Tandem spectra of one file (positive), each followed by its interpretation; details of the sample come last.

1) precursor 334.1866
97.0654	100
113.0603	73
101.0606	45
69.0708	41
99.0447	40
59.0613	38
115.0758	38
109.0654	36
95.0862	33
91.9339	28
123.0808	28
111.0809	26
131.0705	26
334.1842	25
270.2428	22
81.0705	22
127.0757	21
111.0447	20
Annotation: C15H28NO7+; most likely C15H24O7 as [M+NH4]+. No structure assigned. Eluted at 1.9 min.
Candidates for C15H24O7 [M+NH4]+, with the chance of each: CC1(C)OCC(C2OC(C)(C)OC2C2OC(C)(C)OC2=O)O1, p=0.11 | not listed, p=0.89
Peak formulas, by exact mass: 69.0708: C5H9+ | 81.0705: C6H9+ | 95.0862: C7H11+ | 97.0654: C6H9O+ | 99.0447: C5H7O2+ | 101.0606: C5H9O2+ | 109.0654: C7H9O+ | 111.0447: C6H7O2+ | 111.0809: C7H11O+ | 113.0603: C6H9O2+ | 115.0758: C6H11O2+ | 123.0808: C8H11O+ | 127.0757: C7H11O2+ | 131.0705: C6H11O3+ | 334.1842: precursor

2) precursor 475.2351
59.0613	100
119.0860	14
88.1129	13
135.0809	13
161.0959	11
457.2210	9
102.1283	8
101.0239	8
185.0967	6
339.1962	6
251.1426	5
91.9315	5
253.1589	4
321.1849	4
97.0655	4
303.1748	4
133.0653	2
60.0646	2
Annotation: Composition C26H35O8+; not identified further. Much of the strong signal is not assigned to this ion. Eluted at 1.9 min.

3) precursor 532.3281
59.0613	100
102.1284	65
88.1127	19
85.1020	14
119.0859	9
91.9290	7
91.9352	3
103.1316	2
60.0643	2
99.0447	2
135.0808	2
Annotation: By mass alone: 102.1284 C6H16N+, 88.1127 C5H14N+, 85.1020 C6H13+, 59.0613 C2H7N2+. Eluted at 1.9 min.

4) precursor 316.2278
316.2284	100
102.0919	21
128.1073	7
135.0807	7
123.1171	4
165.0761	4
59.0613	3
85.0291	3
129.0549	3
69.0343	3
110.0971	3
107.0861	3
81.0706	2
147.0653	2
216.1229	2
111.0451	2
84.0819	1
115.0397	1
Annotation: Best ion formula, uncertain: C20H30NO2+. Eluted at 1.9 min.
Peak formulas, by exact mass: 69.0343: C4H5O+ | 81.0706: C6H9+ | 84.0819: C5H10N+ | 85.0291: C4H5O2+ | 102.0919: C5H12NO+ | 107.0861: C8H11+ | 110.0971: C7H12N+ | 111.0451: C6H7O2+ | 123.1171: C9H15+ (C11H15NO2 lost) | 128.1073: C7H14NO+ (C13H16O lost) | 135.0807: C9H11O+ (C11H19NO lost) | 316.2284: precursor

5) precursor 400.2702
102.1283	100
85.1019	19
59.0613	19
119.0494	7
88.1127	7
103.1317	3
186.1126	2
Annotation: By mass alone: 102.1283 C6H16N+, 88.1127 C5H14N+, 85.1019 C6H13+, 59.0613 C2H7N2+. Eluted at 1.9 min.

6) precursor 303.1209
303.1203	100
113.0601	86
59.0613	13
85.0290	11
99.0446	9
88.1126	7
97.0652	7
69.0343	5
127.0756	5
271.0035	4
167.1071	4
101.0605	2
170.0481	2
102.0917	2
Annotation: By mass alone: 88.1126 C5H14N+, 85.0290 C4H5O2+, 59.0613 C2H7N2+. Eluted at 1.9 min.

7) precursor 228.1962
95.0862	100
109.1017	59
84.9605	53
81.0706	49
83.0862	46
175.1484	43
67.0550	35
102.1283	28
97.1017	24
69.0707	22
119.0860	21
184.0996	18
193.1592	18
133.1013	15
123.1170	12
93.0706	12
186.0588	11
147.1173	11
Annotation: C13H26NO2+; most likely C13H25NO2 as [M+H]+. No structure assigned. Eluted at 1.9 min.
Peak formulas, by exact mass: 67.0550: C5H7+ (C8H19NO2 lost) | 69.0707: C5H9+ (C8H17NO2 lost) | 81.0706: C6H9+ (C7H17NO2 lost) | 83.0862: C6H11+ (C7H15NO2 lost) | 93.0706: C7H9+ (C6H17NO2 lost) | 95.0862: C7H11+ (C6H15NO2 lost) | 97.1017: C7H13+ (C6H13NO2 lost) | 102.1283: C6H16N+ (C7H10O2 lost) | 109.1017: C8H13+ (C5H13NO2 lost) | 119.0860: C9H11+ (C4H15NO2 lost) | 123.1170: C9H15+ (C4H11NO2 lost) | 133.1013: C10H13+ (C3H13NO2 lost) | 147.1173: C11H15+ (C2H11NO2 lost) | 175.1484: C13H19+ (2 H2O + NH3 lost) | 193.1592: C13H21O+ (H2O + NH3 lost)

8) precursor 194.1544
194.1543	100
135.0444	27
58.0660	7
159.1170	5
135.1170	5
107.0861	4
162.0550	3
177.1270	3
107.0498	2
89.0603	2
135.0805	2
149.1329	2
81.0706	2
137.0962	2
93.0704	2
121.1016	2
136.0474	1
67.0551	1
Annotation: C12H20NO+; most likely C12H19NO as [M+H]+. No structure assigned. Eluted at 1.9 min.

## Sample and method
Species: Homo sapiens
Mass spectrometer: Q-Exactive
Preparation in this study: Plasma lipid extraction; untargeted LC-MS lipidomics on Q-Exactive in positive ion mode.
Method: positive mode LC-MS, Q-Exactive
Clinical group: early-stage lung cancer
Material: plasma
Project: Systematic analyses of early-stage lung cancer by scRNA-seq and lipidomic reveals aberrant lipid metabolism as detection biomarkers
